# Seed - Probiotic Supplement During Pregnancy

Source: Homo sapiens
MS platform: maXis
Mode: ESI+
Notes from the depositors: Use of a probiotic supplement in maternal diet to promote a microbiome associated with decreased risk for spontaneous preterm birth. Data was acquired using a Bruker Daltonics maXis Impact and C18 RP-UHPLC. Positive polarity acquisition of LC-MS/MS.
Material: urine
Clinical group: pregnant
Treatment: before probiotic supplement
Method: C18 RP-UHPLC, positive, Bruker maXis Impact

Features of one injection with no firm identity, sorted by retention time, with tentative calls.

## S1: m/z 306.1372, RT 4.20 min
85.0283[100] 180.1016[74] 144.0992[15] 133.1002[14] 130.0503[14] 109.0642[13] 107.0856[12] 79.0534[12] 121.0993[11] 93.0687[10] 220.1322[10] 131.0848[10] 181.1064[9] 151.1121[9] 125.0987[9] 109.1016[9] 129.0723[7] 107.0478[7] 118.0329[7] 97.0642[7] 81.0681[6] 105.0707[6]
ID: Ion C13H24NO5S+, likely [M+H]+ of C13H23NO5S; structure open. This scan alone may not settle the call.
Peaks: 79.0534 C6H7+ | 85.0283 C4H5O2+ | 93.0687 C7H9+ | 97.0642 C6H9O+ | 107.0856 C8H11+ | 109.0642 C7H9O+ | 109.1016 C8H13+ | 129.0723 C7H13S+ | 130.0503 C5H8NO3+ | 131.0848 C10H11+ | 133.1002 C10H13+ | 151.1121 C10H15O+ | 180.1016 C10H14NO2+ | 220.1322 C13H18NO2+

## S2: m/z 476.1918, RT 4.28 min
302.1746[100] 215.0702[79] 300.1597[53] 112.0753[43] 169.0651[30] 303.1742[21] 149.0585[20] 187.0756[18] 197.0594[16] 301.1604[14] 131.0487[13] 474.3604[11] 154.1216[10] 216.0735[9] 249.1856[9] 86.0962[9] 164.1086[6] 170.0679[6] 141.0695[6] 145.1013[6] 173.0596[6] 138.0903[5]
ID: Tentative composition C24H30NO9+.
Peaks: 86.0962 C5H12N+ | 112.0753 C6H10NO+ | 131.0487 C9H7O+ | 138.0903 C8H12NO+ | 141.0695 C11H9+ | 145.1013 C11H13+ | 149.0585 C9H9O2+ | 154.1216 C9H16NO+ | 169.0651 C12H9O+ | 173.0596 C11H9O2+ | 187.0756 C12H11O2+ | 197.0594 C13H9O2+ | 215.0702 C13H11O3+ | 249.1856 C16H25O2+ | 300.1597 C18H22NO3+ | 302.1746 C18H24NO3+ | 303.1742 C22H23O+

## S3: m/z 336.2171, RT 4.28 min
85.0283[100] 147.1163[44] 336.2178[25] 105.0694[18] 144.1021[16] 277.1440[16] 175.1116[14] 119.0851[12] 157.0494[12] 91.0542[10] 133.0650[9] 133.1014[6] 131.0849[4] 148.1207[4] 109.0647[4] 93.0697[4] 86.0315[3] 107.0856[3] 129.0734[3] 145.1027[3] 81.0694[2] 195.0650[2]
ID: A weak lead: CAR 12:4, C19H29NO4, [M+H]+.
Peaks: 85.0283 C4H5O2+ | 91.0542 C7H7+ | 105.0694 C8H9+ | 119.0851 C9H11+ | 131.0849 C10H11+ | 133.0650 C9H9O+ | 133.1014 C10H13+ | 144.1021 C7H14NO2+ | 147.1163 C11H15+ | 157.0494 C7H9O4+ | 175.1116 C12H15O+ | 277.1440 C16H21O4+ | 336.2178 C19H30NO4+ (precursor)

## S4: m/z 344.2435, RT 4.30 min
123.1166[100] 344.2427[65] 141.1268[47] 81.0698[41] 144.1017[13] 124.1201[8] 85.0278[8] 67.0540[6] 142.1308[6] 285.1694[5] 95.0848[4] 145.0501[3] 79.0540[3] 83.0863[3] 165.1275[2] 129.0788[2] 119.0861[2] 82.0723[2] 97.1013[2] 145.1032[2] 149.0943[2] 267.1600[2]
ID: Ion C18H34NO5+, likely [M+H]+ of C18H33NO5; structure open.
Peaks: 67.0540 C5H7+ | 81.0698 C6H9+ | 85.0278 C4H5O2+ | 123.1166 C9H15+ | 141.1268 C9H17O+ | 144.1017 C7H14NO2+ | 285.1694 C15H25O5+ | 344.2427 C18H34NO5+ (precursor)

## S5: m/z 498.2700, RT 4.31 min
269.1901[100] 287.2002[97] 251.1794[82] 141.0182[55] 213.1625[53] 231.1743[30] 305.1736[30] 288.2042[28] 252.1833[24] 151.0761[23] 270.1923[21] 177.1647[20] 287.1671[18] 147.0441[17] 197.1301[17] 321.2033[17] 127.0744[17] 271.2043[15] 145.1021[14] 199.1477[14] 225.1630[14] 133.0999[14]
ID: Ion C25H40NO9+, likely [M+NH4]+ of C25H36O9; structure open. Likely class: Steroids and steroid derivatives.
Peaks: 127.0744 C7H11O2+ | 141.0182 C6H5O4+ | 147.0441 C9H7O2+ | 199.1477 C15H19+ | 213.1625 C16H21+ | 225.1630 C17H21+ | 231.1743 C16H23O+ | 251.1794 C19H23+ | 269.1901 C19H25O+ | 271.2043 C19H27O+ | 287.2002 C19H27O2+ | 305.1736 C18H25O4+
Candidates for C25H36O9 [M+NH4]+, with the chance of each: 0.10 11-Oxo-androsterone glucuronide, CC12CC(=O)C3C(CCC4CC(OC5OC(C(=O)O)C(O)C(O)C5O)CCC43C)C1CCC2=O | 0.90 none of these

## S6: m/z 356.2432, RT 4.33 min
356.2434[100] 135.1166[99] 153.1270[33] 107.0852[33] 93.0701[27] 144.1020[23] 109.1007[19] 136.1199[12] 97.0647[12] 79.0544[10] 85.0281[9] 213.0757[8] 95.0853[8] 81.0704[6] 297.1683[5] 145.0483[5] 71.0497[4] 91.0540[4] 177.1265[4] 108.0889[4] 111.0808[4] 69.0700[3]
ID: Ion C19H34NO5+, likely [M+H]+ of C19H33NO5; structure open.
Peaks: 71.0497 C4H7O+ | 79.0544 C6H7+ | 81.0704 C6H9+ | 85.0281 C4H5O2+ | 91.0540 C7H7+ | 93.0701 C7H9+ | 95.0853 C7H11+ | 97.0647 C6H9O+ | 107.0852 C8H11+ | 109.1007 C8H13+ | 111.0808 C7H11O+ | 135.1166 C10H15+ | 144.1020 C7H14NO2+ | 145.0483 C6H9O4+ | 153.1270 C10H17O+ | 177.1265 C12H17O+ | 213.0757 C10H13O5+ | 297.1683 C16H25O5+ | 356.2434 C19H34NO5+ (precursor)

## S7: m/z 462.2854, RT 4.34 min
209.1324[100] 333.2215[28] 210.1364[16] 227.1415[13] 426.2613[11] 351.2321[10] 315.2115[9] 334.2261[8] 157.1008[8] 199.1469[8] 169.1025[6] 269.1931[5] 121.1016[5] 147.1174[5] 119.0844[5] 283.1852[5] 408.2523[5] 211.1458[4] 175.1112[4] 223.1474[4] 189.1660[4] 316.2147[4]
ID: Ion C26H40NO6+, likely [M+H]+ of C26H39NO6; structure open. Likely class: Steroids and steroid derivatives.
Peaks: 119.0844 C9H11+ | 121.1016 C9H13+ | 147.1174 C11H15+ | 157.1008 C12H13+ | 175.1112 C12H15O+ | 199.1469 C15H19+ | 209.1324 C16H17+ | 223.1474 C17H19+ | 227.1415 C16H19O+ | 315.2115 C24H27+ | 333.2215 C24H29O+ | 351.2321 C24H31O2+ | 408.2523 C26H34NO3+ | 426.2613 C26H36NO4+
Candidates for C26H39NO6 [M+H]+, with the chance of each: 0.10 CC(CCC(=O)NCC(=O)O)C1CCC2C3C(O)CC4=CC(=O)CCC4(C)C3CC(O)C12C (in silico) | 0.90 none of these

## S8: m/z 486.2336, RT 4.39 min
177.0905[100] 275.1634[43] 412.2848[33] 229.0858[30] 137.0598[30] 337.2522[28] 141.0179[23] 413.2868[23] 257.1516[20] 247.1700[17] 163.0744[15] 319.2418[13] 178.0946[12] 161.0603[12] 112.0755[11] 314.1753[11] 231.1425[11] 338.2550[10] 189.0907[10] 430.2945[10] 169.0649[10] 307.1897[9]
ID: Ion C23H36NO10+, likely [M+NH4]+ of C23H32O10; structure open.
Peaks: 137.0598 C8H9O2+ | 141.0179 C6H5O4+ | 161.0603 C10H9O2+ | 163.0744 C10H11O2+ | 169.0649 C12H9O+ | 177.0905 C11H13O2+ | 189.0907 C12H13O2+ | 229.0858 C14H13O3+ | 247.1700 C16H23O2+ | 257.1516 C17H21O2+ | 275.1634 C17H23O3+ | 307.1897 C18H27O4+

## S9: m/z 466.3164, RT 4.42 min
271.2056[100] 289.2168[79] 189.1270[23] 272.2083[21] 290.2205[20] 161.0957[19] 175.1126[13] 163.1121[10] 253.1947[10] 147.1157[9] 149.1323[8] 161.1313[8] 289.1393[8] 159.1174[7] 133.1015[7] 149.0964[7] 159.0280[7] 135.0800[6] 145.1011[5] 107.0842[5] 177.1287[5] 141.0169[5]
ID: Tentative composition C26H44NO6+.
Peaks: 133.1015 C10H13+ | 135.0800 C9H11O+ | 141.0169 C6H5O4+ | 145.1011 C11H13+ | 147.1157 C11H15+ | 149.0964 C10H13O+ | 149.1323 C11H17+ | 159.0280 C6H7O5+ | 159.1174 C12H15+ | 161.0957 C11H13O+ | 161.1313 C12H17+ | 163.1121 C11H15O+ | 189.1270 C13H17O+ | 253.1947 C19H25+ | 271.2056 C19H27O+ | 289.2168 C19H29O2+

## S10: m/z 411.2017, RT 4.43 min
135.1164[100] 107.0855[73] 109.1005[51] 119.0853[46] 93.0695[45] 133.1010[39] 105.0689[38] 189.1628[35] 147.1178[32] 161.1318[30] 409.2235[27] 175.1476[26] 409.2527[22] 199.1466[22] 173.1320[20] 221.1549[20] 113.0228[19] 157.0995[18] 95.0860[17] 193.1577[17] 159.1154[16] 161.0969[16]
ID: Tentative composition C21H31O8+.
Peaks: 93.0695 C7H9+ | 95.0860 C7H11+ | 105.0689 C8H9+ | 107.0855 C8H11+ | 109.1005 C8H13+ | 113.0228 C5H5O3+ | 119.0853 C9H11+ | 133.1010 C10H13+ | 135.1164 C10H15+ | 161.1318 C12H17+ | 173.1320 C13H17+ | 175.1476 C13H19+ | 189.1628 C14H21+ | 193.1577 C13H21O+ | 199.1466 C15H19+

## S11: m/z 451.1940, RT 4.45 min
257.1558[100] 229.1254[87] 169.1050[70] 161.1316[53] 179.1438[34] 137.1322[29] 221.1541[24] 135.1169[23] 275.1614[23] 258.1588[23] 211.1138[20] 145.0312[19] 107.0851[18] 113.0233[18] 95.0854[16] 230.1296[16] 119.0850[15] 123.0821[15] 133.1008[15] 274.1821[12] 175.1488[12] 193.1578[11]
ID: Composition C21H32NaO9+; not identified further. This scan alone may not settle the call.

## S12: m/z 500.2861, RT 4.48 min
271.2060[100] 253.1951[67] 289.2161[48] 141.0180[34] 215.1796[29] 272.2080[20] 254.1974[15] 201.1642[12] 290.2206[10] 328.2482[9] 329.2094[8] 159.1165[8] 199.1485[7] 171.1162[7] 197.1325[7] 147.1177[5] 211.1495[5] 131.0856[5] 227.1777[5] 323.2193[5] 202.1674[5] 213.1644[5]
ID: Ion C25H42NO9+, likely [M+NH4]+ of C25H38O9; structure open. This scan alone may not settle the call.
Peaks: 131.0856 C10H11+ | 141.0180 C6H5O4+ | 159.1165 C12H15+ | 171.1162 C13H15+ | 197.1325 C15H17+ | 199.1485 C15H19+ | 201.1642 C15H21+ | 213.1644 C16H21+ | 215.1796 C16H23+ | 227.1777 C17H23+ | 253.1951 C19H25+ | 271.2060 C19H27O+ | 289.2161 C19H29O2+ | 323.2193 C19H31O4+ | 328.2482 C18H34NO4+
Candidates for C25H38O9 [M+NH4]+, with the chance of each: 0.19 11-beta-hydroxyandrosterone-3-glucuronide, CC12CC(O)C3C(CCC4CC(OC5OC(C(=O)O)C(O)C(O)C5O)CCC43C)C1CCC2=O | 0.81 none of these

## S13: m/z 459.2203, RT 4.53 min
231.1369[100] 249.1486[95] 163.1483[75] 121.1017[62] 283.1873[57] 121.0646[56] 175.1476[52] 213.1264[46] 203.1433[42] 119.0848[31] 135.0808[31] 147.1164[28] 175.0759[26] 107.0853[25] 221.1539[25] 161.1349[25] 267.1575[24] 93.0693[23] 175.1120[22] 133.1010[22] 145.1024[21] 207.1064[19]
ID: Tentative composition C20H36NaO10+. This scan alone may not settle the call.
Peaks: 93.0693 C7H9+ | 107.0853 C8H11+ | 119.0848 C9H11+ | 121.0646 C8H9O+ | 121.1017 C9H13+ | 133.1010 C10H13+ | 135.0808 C9H11O+ | 147.1164 C11H15+ | 163.1483 C12H19+ | 175.0759 C11H11O2+ | 175.1120 C12H15O+ | 175.1476 C13H19+ | 203.1433 C14H19O+ | 213.1264 C15H17O+ | 221.1539 C14H21O2+ | 231.1369 C15H19O2+ | 249.1486 C15H21O3+ | 283.1873 C14H28NaO4+

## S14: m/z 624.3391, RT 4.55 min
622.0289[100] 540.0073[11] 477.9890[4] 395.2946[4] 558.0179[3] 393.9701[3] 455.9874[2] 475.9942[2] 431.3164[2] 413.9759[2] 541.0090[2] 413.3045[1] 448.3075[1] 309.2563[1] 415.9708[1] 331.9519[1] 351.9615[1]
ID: Tentative composition C32H50NO11+. Another ion of the same compound would help confirm this. Much of the strong signal is not assigned to this ion.

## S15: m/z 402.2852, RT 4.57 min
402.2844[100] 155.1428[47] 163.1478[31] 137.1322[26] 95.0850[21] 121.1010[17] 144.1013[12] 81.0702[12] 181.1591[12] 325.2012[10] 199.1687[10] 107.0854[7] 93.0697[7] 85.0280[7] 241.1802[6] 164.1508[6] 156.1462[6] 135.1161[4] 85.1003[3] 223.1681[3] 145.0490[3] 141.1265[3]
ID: Ion C21H40NO6+, likely [M+H]+ of C21H39NO6; structure open.
Peaks: 81.0702 C6H9+ | 85.0280 C4H5O2+ | 85.1003 C6H13+ | 93.0697 C7H9+ | 95.0850 C7H11+ | 107.0854 C8H11+ | 121.1010 C9H13+ | 135.1161 C10H15+ | 137.1322 C10H17+ | 141.1265 C9H17O+ | 144.1013 C7H14NO2+ | 145.0490 C6H9O4+ | 155.1428 C10H19O+ | 163.1478 C12H19+ | 181.1591 C12H21O+ | 199.1687 C12H23O2+ | 223.1681 C14H23O2+ | 241.1802 C14H25O3+ | 325.2012 C18H29O5+ | 402.2844 C21H40NO6+ (precursor)

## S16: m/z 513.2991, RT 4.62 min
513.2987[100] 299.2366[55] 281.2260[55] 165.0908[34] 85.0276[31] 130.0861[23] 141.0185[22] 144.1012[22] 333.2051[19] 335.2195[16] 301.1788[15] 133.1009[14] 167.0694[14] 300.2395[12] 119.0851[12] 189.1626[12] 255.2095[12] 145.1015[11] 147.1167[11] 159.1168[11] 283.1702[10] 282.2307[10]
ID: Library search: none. Ranked ion formulas (unconfirmed): C26H45N2O6S+ (score 0.34, explains 96%). Low-mass fragments fit 159.1168 C12H15+, 147.1167 C11H15+, 145.1015 C11H13+, 141.0185 C6H5O4+, 133.1009 C10H13+, 130.0861 C6H12NO2+, 119.0851 C9H11+, 85.0276 C4H5O2+.

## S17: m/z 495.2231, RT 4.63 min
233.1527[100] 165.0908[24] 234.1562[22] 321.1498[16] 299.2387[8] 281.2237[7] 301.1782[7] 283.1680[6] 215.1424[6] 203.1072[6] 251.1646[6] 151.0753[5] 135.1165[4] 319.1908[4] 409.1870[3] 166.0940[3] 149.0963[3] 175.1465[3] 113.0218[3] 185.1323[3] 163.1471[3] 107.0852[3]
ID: Tentative composition C25H35O10+. This scan alone may not settle the call.
Peaks: 135.1165 C10H15+ | 151.0753 C9H11O2+ | 165.0908 C10H13O2+ | 203.1072 C13H15O2+ | 215.1424 C15H19O+ | 233.1527 C15H21O2+ | 251.1646 C15H23O3+ | 283.1680 C19H23O2+ | 301.1782 C19H25O3+

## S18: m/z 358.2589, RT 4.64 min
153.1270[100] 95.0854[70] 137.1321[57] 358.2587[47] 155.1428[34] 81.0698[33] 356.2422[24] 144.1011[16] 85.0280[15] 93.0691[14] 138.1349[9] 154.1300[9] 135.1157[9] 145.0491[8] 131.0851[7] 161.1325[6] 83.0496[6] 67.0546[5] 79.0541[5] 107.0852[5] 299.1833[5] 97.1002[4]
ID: Ion C19H36NO5+, likely [M+H]+ of C19H35NO5; structure open.
Peaks: 67.0546 C5H7+ | 79.0541 C6H7+ | 81.0698 C6H9+ | 83.0496 C5H7O+ | 85.0280 C4H5O2+ | 93.0691 C7H9+ | 95.0854 C7H11+ | 97.1002 C7H13+ | 107.0852 C8H11+ | 131.0851 C10H11+ | 135.1157 C10H15+ | 137.1321 C10H17+ | 144.1011 C7H14NO2+ | 145.0491 C6H9O4+ | 153.1270 C10H17O+ | 155.1428 C10H19O+ | 161.1325 C12H17+ | 299.1833 C16H27O5+ | 358.2587 C19H36NO5+ (precursor)

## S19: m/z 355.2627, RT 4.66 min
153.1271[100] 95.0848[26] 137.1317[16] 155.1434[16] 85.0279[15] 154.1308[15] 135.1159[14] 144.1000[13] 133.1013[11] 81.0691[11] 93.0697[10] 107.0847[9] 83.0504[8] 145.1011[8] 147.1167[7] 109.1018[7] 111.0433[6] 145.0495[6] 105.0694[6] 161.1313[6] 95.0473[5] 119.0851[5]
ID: Tentative composition C24H35O2+. May be an in-source fragment.
Peaks: 81.0691 C6H9+ | 85.0279 C4H5O2+ | 93.0697 C7H9+ | 95.0848 C7H11+ | 105.0694 C8H9+ | 107.0847 C8H11+ | 109.1018 C8H13+ | 111.0433 C6H7O2+ | 119.0851 C9H11+ | 133.1013 C10H13+ | 135.1159 C10H15+ | 137.1317 C10H17+ | 145.1011 C11H13+ | 147.1167 C11H15+ | 153.1271 C10H17O+ | 155.1434 C10H19O+ | 161.1313 C12H17+

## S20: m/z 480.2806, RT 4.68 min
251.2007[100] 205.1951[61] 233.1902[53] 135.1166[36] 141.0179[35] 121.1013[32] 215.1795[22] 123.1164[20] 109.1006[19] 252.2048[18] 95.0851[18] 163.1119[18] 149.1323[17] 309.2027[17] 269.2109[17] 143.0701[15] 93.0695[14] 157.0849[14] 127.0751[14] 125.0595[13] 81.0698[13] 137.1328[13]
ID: Ion C22H42NO10+, likely [M+NH4]+ of C22H38O10; structure open.
Peaks: 81.0698 C6H9+ | 93.0695 C7H9+ | 95.0851 C7H11+ | 109.1006 C8H13+ | 121.1013 C9H13+ | 123.1164 C9H15+ | 125.0595 C7H9O2+ | 127.0751 C7H11O2+ | 135.1166 C10H15+ | 137.1328 C10H17+ | 141.0179 C6H5O4+ | 143.0701 C7H11O3+ | 149.1323 C11H17+ | 157.0849 C8H13O3+ | 163.1119 C11H15O+ | 205.1951 C15H25+ | 215.1795 C16H23+ | 233.1902 C16H25O+ | 251.2007 C16H27O2+ | 269.2109 C16H29O3+

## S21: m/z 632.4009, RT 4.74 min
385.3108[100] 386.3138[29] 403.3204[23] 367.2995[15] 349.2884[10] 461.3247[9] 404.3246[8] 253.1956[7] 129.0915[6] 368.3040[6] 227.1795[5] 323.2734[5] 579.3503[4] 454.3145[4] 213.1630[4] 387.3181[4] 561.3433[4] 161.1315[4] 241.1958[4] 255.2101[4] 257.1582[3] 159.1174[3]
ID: Ion C32H58NO11+, likely [M+NH4]+ of C32H54O11; structure open. Much of the strong signal is not assigned to this ion.

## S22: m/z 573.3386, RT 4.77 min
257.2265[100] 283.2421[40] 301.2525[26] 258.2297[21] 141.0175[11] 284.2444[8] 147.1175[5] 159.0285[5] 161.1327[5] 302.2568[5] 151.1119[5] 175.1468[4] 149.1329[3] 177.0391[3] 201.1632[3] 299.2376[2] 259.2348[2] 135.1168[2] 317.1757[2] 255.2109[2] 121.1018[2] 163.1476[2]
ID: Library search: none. Ranked ion formulas (unconfirmed): C28H49N2O10+ (score 0.32, explains 91%). Low-mass fragments fit 161.1327 C12H17+.
